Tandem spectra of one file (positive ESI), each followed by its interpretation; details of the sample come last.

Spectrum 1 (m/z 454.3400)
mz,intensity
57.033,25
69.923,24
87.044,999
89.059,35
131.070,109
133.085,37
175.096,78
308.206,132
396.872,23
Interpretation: Small ions: 131.070 C6H11O3+, 87.044 C4H7O2+. Retention time: 15.1 min.

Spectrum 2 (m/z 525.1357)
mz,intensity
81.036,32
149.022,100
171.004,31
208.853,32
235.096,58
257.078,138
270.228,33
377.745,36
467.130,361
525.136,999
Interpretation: Tentative composition C25H26NaO11+. Retention time: 15.0 min.
Annotated peaks: 525.136 precursor; 467.130 C23H24NaO9+ loss of C2H2O2; 257.078 C13H14NaO4+; 235.096 C13H15O4+; 149.022 C8H5O3+

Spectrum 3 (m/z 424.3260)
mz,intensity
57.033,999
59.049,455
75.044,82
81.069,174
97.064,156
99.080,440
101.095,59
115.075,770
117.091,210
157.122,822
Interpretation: Tentatively C=CCOCC(C)OCC(C)OCC(C)OCC(C)OCC(C)OCC(C)O (C21H42O7, [M+NH4]+). Class: Organooxygen compounds. Retention time: 15.1 min.
Possible structures for C21H42O7 [M+NH4]+ (probability): C=CCOCC(C)OCC(C)OCC(C)OCC(C)OCC(C)OCC(C)O, p=0.62; C=CCOC(C)COC(C)COC(C)COC(C)COC(C)COC(C)CO (in silico), p=0.03; something else, p=0.35
Annotated peaks: 157.122 C9H17O2+; 117.091 C6H13O2+; 115.075 C6H11O2+; 101.095 C6H13O+; 99.080 C6H11O+; 97.064 C6H9O+; 81.069 C6H9+; 75.044 C3H7O2+; 59.049 C3H7O+; 57.033 C3H5O+

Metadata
Source given for the study: environmental samples
Instrument: Q Exactive
Preparation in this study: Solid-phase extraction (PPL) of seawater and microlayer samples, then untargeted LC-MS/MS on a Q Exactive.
Setting: seaspray mesocosm
Extract: solid-phase extraction (PPL)
Material: sea surface microlayer
Study: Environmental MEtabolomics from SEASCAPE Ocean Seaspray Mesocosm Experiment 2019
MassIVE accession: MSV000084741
